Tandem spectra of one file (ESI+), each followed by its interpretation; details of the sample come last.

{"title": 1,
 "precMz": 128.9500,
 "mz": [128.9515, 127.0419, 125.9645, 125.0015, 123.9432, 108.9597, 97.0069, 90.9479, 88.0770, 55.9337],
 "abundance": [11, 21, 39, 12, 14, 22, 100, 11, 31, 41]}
Ion formula probably C2H3Cl2O2+. This scan alone may not settle the call. Some main peaks are unassigned, so the spectrum may be mixed. Elutes at 2.7 min.

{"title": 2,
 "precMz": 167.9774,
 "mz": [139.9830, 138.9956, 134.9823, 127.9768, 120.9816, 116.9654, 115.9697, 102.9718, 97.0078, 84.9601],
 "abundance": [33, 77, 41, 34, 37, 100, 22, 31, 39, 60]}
Reads as inorganic or metal-containing ion. Estimated probability 0.65. Elutes at 2.7 min.

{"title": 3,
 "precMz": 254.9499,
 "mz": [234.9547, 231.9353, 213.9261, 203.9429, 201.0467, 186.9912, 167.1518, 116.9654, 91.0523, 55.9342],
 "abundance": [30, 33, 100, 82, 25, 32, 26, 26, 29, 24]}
Reads as inorganic or metal-containing ion. Estimated probability 0.65. Elutes at 2.8 min.

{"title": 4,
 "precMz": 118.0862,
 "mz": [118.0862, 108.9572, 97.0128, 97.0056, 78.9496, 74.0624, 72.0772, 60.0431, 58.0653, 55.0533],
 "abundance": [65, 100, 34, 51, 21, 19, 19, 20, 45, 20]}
Mass differences fit C2H4O2 to 58.0653. Ion formula probably C5H12NO2+. Some main peaks are unassigned, so the spectrum may be mixed. Elutes at 2.9 min.

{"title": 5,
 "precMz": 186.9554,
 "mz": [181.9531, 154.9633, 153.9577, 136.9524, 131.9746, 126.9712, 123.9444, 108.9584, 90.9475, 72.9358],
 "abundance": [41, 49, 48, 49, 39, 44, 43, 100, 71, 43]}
Reads as inorganic or metal-containing ion. Estimated probability 0.65. Elutes at 3.0 min.

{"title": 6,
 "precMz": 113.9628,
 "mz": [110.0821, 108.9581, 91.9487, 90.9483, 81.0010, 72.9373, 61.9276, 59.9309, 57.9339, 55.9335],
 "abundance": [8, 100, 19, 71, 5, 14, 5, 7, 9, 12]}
Reads as inorganic or metal-containing ion. Estimated probability 0.80. Elutes at 3.0 min.

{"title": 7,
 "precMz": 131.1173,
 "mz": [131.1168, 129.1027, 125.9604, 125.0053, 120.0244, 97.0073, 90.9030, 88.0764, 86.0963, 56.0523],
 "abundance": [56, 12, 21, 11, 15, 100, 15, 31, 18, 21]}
Mass differences fit CH3NO to 86.0963. Main product ions: 88.0764 C4H10NO+, 86.0963 C5H12N+. Composition C6H15N2O+; not identified further. Some main peaks are unassigned, so the spectrum may be mixed. Elutes at 3.1 min.

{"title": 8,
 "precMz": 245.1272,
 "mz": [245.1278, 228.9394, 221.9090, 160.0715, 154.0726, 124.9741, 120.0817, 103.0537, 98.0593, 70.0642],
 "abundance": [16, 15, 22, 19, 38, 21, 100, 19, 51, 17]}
Peaks explained: 120.0817 C8H10N+, 103.0537 C8H7+, 98.0593 C5H8NO+. Ion formula probably C14H17N2O2+. Elutes at 3.1 min.

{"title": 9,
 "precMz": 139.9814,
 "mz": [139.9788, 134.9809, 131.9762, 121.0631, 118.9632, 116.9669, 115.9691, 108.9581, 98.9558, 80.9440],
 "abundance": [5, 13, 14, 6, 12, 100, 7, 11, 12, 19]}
Reads as inorganic or metal-containing ion. Estimated probability 0.65. Elutes at 3.5 min.

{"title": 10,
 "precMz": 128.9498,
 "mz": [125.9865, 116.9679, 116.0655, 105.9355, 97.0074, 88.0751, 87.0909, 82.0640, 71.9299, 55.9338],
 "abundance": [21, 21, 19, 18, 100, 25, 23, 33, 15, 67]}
No confident match or formula. Elutes at 3.5 min.

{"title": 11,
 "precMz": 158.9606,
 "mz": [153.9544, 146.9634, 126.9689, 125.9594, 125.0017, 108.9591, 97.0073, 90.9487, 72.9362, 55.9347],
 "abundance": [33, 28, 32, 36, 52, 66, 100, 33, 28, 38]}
Reads as inorganic or metal-containing ion. Estimated probability 0.80. Elutes at 3.6 min.

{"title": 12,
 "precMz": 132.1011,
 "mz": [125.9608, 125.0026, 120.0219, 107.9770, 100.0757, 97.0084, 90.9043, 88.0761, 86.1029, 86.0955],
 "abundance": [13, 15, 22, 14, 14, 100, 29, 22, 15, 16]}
Mass differences fit CH4O to 100.0757, CH2O2 to 86.0955. Peaks explained: 100.0757 C5H10NO+, 88.0761 C4H10NO+, 86.0955 C5H12N+. Ion formula probably C6H14NO2+. Some main peaks are unassigned, so the spectrum may be mixed. Elutes at 3.7 min.

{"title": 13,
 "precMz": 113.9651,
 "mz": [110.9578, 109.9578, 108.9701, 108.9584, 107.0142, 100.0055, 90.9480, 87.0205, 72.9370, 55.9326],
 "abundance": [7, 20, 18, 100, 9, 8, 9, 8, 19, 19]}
Reads as inorganic or metal-containing ion. Estimated probability 0.65. Elutes at 3.7 min.

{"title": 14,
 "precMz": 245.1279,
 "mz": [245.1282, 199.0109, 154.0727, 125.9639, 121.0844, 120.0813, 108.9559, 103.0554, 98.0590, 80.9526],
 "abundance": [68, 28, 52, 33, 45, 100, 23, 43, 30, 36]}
Tentatively cyclo(L-Phe-D-Pro), O=C1NC(Cc2ccccc2)C(=O)N2CCCC12 or a related isomer (C14H16N2O2, [M+H]+). Some main peaks are unassigned, so the spectrum may be mixed. Elutes at 3.8 min.

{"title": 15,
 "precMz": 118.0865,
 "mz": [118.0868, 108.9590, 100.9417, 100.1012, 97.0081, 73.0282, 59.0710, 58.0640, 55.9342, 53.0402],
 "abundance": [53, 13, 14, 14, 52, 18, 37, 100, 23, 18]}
Mass differences fit C2H7N to 73.0282. Composition C5H12NO2+; not identified further. Some main peaks are unassigned, so the spectrum may be mixed. Elutes at 3.9 min.

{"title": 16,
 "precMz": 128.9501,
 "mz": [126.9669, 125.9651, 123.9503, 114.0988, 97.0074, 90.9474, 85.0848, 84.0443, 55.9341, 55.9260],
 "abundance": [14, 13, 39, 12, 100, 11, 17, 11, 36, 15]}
Ion formula probably C2H3Cl2O2+. Some main peaks are unassigned, so the spectrum may be mixed. Elutes at 4.0 min.

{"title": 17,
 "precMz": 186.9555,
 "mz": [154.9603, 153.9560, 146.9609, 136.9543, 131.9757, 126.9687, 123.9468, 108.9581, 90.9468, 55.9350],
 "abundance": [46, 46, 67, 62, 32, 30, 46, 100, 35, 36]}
Reads as inorganic or metal-containing ion. Estimated probability 0.80. Elutes at 4.0 min.

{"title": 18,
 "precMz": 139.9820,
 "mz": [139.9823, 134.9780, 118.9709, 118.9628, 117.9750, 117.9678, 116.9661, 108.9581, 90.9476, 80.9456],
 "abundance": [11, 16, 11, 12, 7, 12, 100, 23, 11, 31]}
Reads as inorganic or metal-containing ion. Estimated probability 0.80. Elutes at 4.1 min.

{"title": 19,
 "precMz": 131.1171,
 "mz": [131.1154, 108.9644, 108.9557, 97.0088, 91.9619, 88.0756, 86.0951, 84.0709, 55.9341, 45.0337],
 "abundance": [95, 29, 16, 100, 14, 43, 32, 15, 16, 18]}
Mass differences fit CH3NO to 86.0951. Ion formula probably C6H15N2O+. This scan alone may not settle the call. Elutes at 4.1 min.

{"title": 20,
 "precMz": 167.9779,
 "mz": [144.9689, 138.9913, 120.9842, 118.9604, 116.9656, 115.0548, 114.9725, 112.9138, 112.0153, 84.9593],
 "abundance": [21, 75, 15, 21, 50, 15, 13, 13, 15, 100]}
Reads as inorganic or metal-containing ion. Estimated probability 0.65. Elutes at 4.2 min.

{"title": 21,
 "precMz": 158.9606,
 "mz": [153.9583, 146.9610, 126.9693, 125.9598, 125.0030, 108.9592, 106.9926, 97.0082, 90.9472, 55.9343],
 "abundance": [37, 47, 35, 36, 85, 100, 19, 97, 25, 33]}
Reads as inorganic or metal-containing ion. Estimated probability 0.80. Elutes at 4.2 min.

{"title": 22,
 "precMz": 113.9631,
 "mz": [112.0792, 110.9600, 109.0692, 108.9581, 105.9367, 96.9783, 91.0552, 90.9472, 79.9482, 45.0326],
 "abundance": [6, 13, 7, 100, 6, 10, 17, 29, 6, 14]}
Reads as inorganic or metal-containing ion. Estimated probability 0.80. Elutes at 4.3 min.

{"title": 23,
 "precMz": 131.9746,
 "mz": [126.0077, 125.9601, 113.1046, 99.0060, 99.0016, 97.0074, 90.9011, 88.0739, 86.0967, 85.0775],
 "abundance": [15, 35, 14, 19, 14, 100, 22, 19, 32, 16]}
No confident match or formula. Elutes at 4.7 min.

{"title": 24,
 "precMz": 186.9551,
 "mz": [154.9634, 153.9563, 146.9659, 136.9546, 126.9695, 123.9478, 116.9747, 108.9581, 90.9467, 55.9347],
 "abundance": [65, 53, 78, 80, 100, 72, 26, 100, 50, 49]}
Reads as inorganic or metal-containing ion. Estimated probability 0.80. Elutes at 4.7 min.

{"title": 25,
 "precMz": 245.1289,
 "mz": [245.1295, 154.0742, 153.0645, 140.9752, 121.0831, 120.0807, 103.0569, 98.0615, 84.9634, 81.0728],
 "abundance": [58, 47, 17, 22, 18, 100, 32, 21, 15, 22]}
Composition C14H17N2O2+; not identified further. Some main peaks are unassigned, so the spectrum may be mixed. Elutes at 4.8 min.

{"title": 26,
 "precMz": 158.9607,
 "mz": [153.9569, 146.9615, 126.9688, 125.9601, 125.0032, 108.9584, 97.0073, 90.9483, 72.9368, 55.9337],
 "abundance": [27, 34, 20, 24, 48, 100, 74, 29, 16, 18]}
Reads as inorganic or metal-containing ion. Estimated probability 0.80. Elutes at 4.8 min.

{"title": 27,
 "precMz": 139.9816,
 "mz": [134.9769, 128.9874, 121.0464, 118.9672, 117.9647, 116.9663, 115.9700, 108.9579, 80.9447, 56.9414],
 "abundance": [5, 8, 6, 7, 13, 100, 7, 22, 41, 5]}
Reads as inorganic or metal-containing ion. Estimated probability 0.65. Elutes at 4.9 min.

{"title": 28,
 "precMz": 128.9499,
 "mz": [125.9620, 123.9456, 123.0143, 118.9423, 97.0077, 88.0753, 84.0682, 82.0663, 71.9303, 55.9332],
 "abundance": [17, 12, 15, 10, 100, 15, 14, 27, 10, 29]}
Ion formula probably C2H3Cl2O2+. This scan alone may not settle the call. Some main peaks are unassigned, so the spectrum may be mixed. Elutes at 5.0 min.

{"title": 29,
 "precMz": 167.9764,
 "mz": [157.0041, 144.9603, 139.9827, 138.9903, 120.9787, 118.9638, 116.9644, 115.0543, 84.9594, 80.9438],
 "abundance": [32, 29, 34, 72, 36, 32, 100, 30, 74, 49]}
Mass differences fit CO to 139.9827. Elutes at 5.0 min.

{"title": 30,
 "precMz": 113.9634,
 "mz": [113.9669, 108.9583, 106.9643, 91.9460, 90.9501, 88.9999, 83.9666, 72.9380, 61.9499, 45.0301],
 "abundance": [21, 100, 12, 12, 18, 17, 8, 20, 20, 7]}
Reads as inorganic or metal-containing ion. Estimated probability 0.80. Elutes at 5.2 min.

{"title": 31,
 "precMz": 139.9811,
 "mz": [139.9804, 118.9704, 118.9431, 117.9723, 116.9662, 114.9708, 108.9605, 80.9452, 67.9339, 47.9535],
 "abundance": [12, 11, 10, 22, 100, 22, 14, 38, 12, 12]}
Reads as inorganic or metal-containing ion. Estimated probability 0.65. Elutes at 5.3 min.

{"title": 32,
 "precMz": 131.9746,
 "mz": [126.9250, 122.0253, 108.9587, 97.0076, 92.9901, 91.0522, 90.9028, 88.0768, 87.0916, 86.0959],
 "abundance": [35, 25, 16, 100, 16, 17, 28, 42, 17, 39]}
Unassigned. Elutes at 5.4 min.

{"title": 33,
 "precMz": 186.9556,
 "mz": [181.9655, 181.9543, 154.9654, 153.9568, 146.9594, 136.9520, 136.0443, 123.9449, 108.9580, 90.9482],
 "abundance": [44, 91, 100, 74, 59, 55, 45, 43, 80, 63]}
Ion formula probably C4H5Cl2O4+. Some main peaks are unassigned, so the spectrum may be mixed. Elutes at 5.5 min.

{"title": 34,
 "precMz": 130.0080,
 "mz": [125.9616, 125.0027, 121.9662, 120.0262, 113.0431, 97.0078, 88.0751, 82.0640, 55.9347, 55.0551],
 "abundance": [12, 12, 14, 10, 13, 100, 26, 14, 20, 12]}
Unknown. Elutes at 5.5 min.

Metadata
Mass spectrometer: UHPLC-ESI-MS qTof
Run type: blank
Project: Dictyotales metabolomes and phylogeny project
